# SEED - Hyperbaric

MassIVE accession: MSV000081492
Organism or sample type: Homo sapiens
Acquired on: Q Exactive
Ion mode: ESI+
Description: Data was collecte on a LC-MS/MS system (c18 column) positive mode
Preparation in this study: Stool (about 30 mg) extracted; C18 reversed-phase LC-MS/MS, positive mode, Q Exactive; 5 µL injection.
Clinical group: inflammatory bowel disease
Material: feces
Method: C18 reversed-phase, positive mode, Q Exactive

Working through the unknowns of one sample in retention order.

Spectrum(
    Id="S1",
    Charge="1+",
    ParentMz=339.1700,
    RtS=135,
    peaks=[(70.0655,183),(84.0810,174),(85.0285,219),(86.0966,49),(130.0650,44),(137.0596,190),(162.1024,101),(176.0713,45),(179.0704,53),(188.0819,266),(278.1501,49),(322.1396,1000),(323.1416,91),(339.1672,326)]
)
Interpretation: Fragments with one fitting formula: 162.1024 C9H12N3+, 85.0285 C4H5O2+, 84.0810 C5H10N+, 70.0655 C4H8N+. Formula: undetermined. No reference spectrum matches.

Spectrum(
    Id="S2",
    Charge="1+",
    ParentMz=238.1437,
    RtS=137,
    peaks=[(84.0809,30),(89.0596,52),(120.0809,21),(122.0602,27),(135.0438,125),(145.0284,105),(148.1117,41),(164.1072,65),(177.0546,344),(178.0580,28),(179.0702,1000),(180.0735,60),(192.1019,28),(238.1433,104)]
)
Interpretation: Precursor loses C3H9N to 179.0702. Fragment formulas: 179.0702 C10H11O3+, 164.1072 C10H14NO+, 148.1117 C10H14N+, 135.0438 C8H7O2+. Likely formula C13H20NO3 ([M]+, ion C13H20NO3+).
Chance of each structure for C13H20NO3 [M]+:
- 2-(4-methoxybenzoyl)oxyethyl-trimethylazanium, COc1ccc(C(=O)OCC[N+](C)(C)C)cc1, p=0.38
- COc1cccc(C(=O)OCC[N+](C)(C)C)c1 (in silico), p=0.04
- none of these, p=0.58

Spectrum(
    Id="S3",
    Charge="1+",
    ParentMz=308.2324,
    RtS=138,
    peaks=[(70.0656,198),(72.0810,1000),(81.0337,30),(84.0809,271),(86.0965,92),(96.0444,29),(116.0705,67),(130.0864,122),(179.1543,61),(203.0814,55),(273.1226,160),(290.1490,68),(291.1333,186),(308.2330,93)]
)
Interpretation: Fragments with one fitting formula: 130.0864 C6H12NO2+, 86.0965 C5H12N+, 84.0809 C5H10N+, 72.0810 C4H10N+, 70.0656 C4H8N+. Tentative formulas, best first: C17H30N3O2+ (score 0.13, explains 64%). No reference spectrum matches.

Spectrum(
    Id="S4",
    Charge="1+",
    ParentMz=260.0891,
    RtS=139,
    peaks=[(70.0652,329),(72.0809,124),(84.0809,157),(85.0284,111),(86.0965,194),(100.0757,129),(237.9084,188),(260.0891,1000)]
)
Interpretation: Fragment formulas: 86.0965 C5H12N+, 84.0809 C5H10N+, 70.0652 C4H8N+. Best ion formula, uncertain: C12H15NNaO4+.

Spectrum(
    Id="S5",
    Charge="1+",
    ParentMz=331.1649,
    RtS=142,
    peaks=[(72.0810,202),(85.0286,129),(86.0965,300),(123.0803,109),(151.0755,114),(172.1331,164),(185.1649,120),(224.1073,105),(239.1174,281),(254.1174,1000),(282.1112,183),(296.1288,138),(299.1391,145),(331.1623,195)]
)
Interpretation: Precursor loses CH4O to 299.1391, H2O + NH3 to 296.1288. Likely formula C18H22N2O4 ([M+H]+, ion C18H23N2O4+). A better scan would help confirm this.

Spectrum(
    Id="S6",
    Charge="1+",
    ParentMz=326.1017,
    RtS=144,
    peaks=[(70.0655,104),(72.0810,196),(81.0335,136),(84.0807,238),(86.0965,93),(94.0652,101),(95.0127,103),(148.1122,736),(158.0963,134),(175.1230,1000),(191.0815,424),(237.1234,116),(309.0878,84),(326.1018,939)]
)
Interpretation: Fragments with one fitting formula: 158.0963 C11H12N+, 148.1122 C10H14N+, 84.0807 C5H10N+, 81.0335 C5H5O+, 72.0810 C4H10N+. Formula: undetermined. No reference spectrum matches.

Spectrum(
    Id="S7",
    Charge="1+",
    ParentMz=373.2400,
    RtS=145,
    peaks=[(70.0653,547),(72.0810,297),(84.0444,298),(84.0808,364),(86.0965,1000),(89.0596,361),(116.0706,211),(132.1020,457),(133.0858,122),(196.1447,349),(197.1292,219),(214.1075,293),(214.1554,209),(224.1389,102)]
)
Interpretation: Fragments with one fitting formula: 132.1020 C6H14NO2+, 89.0596 C4H9O2+, 86.0965 C5H12N+, 84.0808 C5H10N+, 70.0653 C4H8N+. Formula: undetermined. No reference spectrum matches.

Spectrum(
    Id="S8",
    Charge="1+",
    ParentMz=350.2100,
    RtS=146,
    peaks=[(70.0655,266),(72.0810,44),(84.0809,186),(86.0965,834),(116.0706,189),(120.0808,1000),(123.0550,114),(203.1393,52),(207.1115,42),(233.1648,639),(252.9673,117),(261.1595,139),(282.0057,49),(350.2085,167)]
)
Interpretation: Fragments with one fitting formula: 120.0808 C8H10N+, 116.0706 C5H10NO2+, 86.0965 C5H12N+, 84.0809 C5H10N+, 70.0655 C4H8N+. Tentative formulas, best first: C15H32N3O4S+ (score 0.14, explains 77%). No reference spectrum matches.

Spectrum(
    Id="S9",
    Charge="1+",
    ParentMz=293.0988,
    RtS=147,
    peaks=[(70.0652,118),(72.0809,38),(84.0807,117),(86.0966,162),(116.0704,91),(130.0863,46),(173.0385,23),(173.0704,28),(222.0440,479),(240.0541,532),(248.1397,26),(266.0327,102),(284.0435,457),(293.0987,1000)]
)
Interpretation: Fragments with one fitting formula: 130.0863 C6H12NO2+, 116.0704 C5H10NO2+, 86.0966 C5H12N+, 84.0807 C5H10N+, 70.0652 C4H8N+. Formula: undetermined. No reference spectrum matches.

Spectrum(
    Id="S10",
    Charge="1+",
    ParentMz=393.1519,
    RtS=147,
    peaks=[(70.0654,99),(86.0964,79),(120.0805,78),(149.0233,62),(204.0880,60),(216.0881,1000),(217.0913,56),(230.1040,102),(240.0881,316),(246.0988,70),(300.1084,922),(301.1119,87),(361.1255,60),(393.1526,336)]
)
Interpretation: Tentatively COC(=O)NC(C(=O)OC)C(O)Cc1c(C)nc2n(C)c3nc[nH]c3c(=O)n12 (C16H20N6O6, [M+H]+).
Chance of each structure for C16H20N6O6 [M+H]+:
- COC(=O)NC(C(=O)OC)C(O)Cc1c(C)nc2n(C)c3nc[nH]c3c(=O)n12, p=0.66
- COC(=O)NC(CC(O)c1c(C)nc2n(C)c3nc[nH]c3c(=O)n12)C(=O)OC (in silico), p=0.03
- none of these, p=0.31

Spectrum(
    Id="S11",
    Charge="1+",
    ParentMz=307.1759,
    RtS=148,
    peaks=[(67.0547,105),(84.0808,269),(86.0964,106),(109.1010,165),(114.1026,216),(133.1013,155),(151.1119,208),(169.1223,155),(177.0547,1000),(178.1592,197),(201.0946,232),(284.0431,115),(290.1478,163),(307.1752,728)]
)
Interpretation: Assigned ions: 178.1592 C12H20N+, 177.0547 C10H9O3+, 151.1119 C10H15O+, 114.1026 C5H12N3+, 109.1010 C8H13+, 84.0808 C5H10N+. [M+H]+ of C15H22N4O3; probably Feruloyl agmatine, COc1cc(C=CC(=O)NCCCCNC(=N)N)ccc1O or a near isomer.
Chance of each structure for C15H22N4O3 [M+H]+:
- Feruloyl agmatine, COc1cc(C=CC(=O)NCCCCNC(=N)N)ccc1O, p=0.41
- none of these, p=0.59

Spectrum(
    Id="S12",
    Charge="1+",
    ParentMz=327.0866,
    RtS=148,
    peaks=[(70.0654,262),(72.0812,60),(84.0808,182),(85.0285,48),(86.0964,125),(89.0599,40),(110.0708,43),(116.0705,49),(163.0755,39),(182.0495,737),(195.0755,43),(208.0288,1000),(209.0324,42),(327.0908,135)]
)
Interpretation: Assigned ions: 208.0288 C7H6N5OS+, 182.0495 C6H8N5S+, 70.0654 C4H8N+. Tentatively CSc1nc(NC(=O)NC(C(=O)O)C(C)O)c2[nH]cnc2n1 (C11H14N6O4S, [M+H]+).
Chance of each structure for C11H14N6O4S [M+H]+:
- CSc1nc(NC(=O)NC(C(=O)O)C(C)O)c2[nH]cnc2n1, p=0.55
- none of these, p=0.45

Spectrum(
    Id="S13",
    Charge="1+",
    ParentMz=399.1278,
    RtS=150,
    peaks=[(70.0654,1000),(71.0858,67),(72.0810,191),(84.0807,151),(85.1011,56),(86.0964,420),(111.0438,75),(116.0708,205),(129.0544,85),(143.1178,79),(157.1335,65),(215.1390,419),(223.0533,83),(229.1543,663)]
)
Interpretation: Tentatively Riboflavin, Cc1cc2nc3c(=O)[nH]c(=O)nc-3n(CC(O)C(O)C(O)CO)c2cc1C (C17H20N4O6, [M+Na]+). This ion alone may not settle the call.

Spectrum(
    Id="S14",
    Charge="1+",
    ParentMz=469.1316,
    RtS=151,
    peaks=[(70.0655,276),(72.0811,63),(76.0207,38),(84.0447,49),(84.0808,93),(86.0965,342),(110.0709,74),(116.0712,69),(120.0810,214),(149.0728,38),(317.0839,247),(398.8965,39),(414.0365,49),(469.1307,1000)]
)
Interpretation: Fragments with one fitting formula: 120.0810 C8H10N+, 110.0709 C5H8N3+, 86.0965 C5H12N+, 84.0808 C5H10N+, 70.0655 C4H8N+. Formula: undetermined. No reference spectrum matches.

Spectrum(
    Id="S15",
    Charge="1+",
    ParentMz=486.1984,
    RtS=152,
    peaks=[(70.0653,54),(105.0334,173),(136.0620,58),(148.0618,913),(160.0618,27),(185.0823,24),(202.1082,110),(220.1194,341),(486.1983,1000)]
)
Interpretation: Fragments: 220.1194 C10H14N5O+, 148.0618 C6H6N5+. Best ion formula, uncertain: C23H28N5O7+.
